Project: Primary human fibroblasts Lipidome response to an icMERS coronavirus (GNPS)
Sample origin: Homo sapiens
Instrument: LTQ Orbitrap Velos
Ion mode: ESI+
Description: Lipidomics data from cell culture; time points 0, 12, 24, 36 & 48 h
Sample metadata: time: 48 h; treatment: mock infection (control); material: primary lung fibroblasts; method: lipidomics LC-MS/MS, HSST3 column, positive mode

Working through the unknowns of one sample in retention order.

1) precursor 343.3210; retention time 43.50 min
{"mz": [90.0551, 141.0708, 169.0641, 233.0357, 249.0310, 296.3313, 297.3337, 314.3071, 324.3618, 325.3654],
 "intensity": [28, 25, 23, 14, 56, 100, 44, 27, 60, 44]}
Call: Best ion formula, uncertain: C21H43O3+. This scan alone may not settle the call.

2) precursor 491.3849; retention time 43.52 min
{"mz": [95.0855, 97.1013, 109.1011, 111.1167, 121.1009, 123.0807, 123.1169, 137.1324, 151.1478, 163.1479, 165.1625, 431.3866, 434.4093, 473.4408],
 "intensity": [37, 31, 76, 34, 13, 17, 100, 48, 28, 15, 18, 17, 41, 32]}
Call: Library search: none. Tentative formulas, best first: C29H51N2O4+ (85% of fragment height). Fragments with one fitting formula: 137.1324 C10H17+, 123.1169 C9H15+, 111.1167 C8H15+, 109.1011 C8H13+, 95.0855 C7H11+.

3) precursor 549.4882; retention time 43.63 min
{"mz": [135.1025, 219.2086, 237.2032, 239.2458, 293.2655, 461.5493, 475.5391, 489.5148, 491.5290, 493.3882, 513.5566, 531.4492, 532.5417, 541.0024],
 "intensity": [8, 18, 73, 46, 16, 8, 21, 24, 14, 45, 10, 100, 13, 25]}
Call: Composition C35H65O4+; not identified further. This scan alone may not settle the call.

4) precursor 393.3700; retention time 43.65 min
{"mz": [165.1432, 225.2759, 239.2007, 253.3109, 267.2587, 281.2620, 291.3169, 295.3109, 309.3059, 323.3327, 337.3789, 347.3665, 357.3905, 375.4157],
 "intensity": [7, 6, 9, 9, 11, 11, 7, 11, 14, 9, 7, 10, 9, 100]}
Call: Best ion formula, uncertain: C26H49O2+. This scan alone may not settle the call. Much of the strong signal is not assigned to this ion.

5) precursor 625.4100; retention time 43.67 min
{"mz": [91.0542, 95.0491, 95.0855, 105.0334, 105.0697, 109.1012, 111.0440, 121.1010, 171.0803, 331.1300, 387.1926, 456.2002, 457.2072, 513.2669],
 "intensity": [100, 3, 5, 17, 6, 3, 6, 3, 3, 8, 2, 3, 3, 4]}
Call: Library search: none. No formula scored well. Fragments with one fitting formula: 105.0697 C8H9+, 95.0855 C7H11+, 91.0542 C7H7+. Possible markers: 91.0542 (benzyl or tropylium).

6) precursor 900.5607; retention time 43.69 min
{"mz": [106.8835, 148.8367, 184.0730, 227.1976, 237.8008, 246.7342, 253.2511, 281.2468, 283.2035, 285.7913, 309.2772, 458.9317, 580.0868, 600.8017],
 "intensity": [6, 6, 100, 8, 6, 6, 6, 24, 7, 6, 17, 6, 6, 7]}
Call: Best ion formula, uncertain: C47H83NO13P+. Another ion of the same compound would help confirm this.

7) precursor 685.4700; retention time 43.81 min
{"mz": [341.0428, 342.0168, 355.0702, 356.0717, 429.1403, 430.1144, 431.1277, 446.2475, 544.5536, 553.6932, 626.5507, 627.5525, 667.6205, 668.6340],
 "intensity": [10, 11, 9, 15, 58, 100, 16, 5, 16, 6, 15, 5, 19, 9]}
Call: Likely siloxane background ion. This scan alone may not settle the call.

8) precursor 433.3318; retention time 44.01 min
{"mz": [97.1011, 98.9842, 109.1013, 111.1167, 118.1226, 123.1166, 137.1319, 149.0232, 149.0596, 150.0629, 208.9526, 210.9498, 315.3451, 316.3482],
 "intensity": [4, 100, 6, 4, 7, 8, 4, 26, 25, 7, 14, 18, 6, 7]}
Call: Best ion formula, uncertain: C27H45O4+. This scan alone may not settle the call. Much of the strong signal is not assigned to this ion.

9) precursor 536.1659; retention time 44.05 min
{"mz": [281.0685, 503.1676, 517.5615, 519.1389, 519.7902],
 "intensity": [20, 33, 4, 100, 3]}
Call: Likely siloxane background ion. This scan alone may not settle the call.

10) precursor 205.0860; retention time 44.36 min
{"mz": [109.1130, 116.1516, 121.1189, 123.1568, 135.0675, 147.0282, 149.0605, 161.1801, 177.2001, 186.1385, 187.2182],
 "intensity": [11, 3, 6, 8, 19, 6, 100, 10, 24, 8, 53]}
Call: Best ion formula, uncertain: C12H13O3+.

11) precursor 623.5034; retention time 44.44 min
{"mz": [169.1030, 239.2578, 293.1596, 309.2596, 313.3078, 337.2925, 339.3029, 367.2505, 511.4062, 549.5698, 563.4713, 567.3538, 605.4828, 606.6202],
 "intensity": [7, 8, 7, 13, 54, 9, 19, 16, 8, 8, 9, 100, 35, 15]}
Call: Composition C41H67O4+; not identified further. This scan alone may not settle the call.

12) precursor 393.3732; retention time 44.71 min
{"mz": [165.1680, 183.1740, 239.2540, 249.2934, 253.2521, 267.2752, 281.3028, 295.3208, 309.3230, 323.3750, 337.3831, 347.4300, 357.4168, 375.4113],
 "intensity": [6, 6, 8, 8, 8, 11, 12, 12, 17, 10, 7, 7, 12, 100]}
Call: Best ion formula, uncertain: C26H49O2+. This scan alone may not settle the call. Much of the strong signal is not assigned to this ion.

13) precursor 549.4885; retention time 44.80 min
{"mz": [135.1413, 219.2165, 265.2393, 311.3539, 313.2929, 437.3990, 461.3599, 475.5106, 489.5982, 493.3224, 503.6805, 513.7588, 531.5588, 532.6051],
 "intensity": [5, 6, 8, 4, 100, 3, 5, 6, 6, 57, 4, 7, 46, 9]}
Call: Composition C35H65O4+; not identified further. This scan alone may not settle the call. Much of the strong signal is not assigned to this ion.

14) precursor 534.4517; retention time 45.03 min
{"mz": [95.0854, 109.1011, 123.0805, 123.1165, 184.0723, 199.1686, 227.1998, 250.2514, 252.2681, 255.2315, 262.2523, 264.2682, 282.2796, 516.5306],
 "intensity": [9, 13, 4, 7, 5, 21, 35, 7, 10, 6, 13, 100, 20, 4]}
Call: Best ion formula, uncertain: C33H60NO4+.

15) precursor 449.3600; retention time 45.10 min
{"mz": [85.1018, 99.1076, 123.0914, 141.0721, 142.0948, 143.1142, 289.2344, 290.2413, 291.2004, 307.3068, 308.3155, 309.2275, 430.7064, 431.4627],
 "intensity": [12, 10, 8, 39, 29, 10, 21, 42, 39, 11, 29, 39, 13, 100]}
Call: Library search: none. No formula scored well. Fragments with one fitting formula: 123.0914 C7H11N2+, 85.1018 C6H13+.

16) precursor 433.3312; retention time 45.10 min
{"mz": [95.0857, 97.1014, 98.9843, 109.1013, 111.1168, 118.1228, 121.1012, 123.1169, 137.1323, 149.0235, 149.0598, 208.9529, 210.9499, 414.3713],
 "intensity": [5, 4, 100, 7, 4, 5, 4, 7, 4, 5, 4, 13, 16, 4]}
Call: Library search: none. No formula scored well. Fragments with one fitting formula: 123.1169 C9H15+, 109.1013 C8H13+, 95.0857 C7H11+.

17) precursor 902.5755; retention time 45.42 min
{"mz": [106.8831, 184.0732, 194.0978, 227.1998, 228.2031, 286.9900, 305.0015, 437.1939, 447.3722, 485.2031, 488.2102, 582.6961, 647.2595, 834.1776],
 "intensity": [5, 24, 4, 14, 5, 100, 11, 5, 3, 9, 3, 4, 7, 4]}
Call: Best ion formula, uncertain: C47H85NO13P+. This scan alone may not settle the call.

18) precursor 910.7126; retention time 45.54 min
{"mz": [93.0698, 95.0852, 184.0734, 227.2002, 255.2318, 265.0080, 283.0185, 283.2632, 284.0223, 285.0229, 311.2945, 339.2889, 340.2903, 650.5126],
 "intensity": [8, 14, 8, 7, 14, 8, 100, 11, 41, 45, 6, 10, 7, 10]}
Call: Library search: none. No formula scored well. Fragments with one fitting formula: 95.0852 C7H11+, 93.0698 C7H9+.

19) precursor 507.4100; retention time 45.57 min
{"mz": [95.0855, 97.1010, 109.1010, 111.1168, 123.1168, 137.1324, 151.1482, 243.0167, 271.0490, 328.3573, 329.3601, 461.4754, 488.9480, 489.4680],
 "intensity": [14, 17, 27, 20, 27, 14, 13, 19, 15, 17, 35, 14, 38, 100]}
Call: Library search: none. No formula scored well. Fragments with one fitting formula: 137.1324 C10H17+, 123.1168 C9H15+, 111.1168 C8H15+, 109.1010 C8H13+, 97.1010 C7H13+.

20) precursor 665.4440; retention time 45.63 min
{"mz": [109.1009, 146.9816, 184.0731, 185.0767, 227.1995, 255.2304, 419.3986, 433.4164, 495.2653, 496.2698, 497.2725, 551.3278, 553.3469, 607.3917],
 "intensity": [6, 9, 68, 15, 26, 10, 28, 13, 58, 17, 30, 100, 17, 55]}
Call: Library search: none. No formula scored well. Fragments with one fitting formula: 109.1009 C8H13+.

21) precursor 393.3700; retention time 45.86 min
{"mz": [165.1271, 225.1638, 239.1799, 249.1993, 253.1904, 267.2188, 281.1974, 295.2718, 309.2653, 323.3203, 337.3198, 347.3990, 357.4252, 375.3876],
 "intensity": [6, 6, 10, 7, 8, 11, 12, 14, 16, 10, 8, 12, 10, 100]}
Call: Best ion formula, uncertain: C26H49O2+. This scan alone may not settle the call. Much of the strong signal is not assigned to this ion.

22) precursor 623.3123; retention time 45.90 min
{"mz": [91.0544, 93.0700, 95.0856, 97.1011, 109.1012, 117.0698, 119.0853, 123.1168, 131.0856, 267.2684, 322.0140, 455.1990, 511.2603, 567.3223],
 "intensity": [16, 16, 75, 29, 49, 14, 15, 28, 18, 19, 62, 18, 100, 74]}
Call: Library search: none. No formula scored well. Fragments with one fitting formula: 131.0856 C10H11+, 123.1168 C9H15+, 109.1012 C8H13+, 97.1011 C7H13+, 95.0856 C7H11+.

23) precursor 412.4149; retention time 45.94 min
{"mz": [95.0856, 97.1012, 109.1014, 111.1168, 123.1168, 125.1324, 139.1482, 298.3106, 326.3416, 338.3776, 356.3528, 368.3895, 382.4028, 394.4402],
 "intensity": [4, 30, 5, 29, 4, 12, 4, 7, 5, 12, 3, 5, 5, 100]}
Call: Best ion formula, uncertain: C26H54NO2+. Another ion of the same compound would help confirm this.

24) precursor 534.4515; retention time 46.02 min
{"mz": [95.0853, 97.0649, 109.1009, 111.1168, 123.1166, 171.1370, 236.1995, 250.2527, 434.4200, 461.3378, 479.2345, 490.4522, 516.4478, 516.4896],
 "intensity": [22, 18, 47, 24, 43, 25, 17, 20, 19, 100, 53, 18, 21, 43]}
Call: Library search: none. No formula scored well. Fragments with one fitting formula: 123.1166 C9H15+, 111.1168 C8H15+, 109.1009 C8H13+, 95.0853 C7H11+.

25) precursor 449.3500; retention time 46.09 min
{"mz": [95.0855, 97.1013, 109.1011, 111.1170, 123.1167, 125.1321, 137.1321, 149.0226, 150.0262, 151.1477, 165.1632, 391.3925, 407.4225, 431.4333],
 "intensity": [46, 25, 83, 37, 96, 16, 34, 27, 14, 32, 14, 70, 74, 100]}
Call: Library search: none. No formula scored well. Fragments with one fitting formula: 137.1321 C10H17+, 123.1167 C9H15+, 111.1170 C8H15+, 109.1011 C8H13+, 95.0855 C7H11+.

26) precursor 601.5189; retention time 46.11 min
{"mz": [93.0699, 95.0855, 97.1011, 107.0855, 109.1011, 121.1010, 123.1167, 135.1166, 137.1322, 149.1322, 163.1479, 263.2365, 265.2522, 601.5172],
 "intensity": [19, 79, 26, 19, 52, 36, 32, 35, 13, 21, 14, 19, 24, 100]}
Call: Ion C39H69O4+, likely [M+H-H2O]+ of C39H70O5; structure open.

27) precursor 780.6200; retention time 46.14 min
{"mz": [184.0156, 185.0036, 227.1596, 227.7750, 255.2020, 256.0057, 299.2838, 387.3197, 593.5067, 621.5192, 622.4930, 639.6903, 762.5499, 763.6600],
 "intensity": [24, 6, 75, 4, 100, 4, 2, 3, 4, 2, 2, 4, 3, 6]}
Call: Composition C42H86NO11+; not identified further. This scan alone may not settle the call. Much of the strong signal is not assigned to this ion.

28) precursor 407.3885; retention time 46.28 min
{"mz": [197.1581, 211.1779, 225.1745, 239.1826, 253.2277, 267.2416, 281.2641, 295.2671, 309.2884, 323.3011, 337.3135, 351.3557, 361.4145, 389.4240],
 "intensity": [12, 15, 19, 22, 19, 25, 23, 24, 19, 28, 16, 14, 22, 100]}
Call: Composition C27H51O2+; not identified further. This scan alone may not settle the call. Much of the strong signal is not assigned to this ion.

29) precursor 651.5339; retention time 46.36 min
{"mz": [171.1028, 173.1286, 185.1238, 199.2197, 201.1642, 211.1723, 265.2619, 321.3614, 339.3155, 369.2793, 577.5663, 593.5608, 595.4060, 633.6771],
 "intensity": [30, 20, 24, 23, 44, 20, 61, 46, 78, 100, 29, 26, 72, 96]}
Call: Best ion formula, uncertain: C43H71O4+. This scan alone may not settle the call.
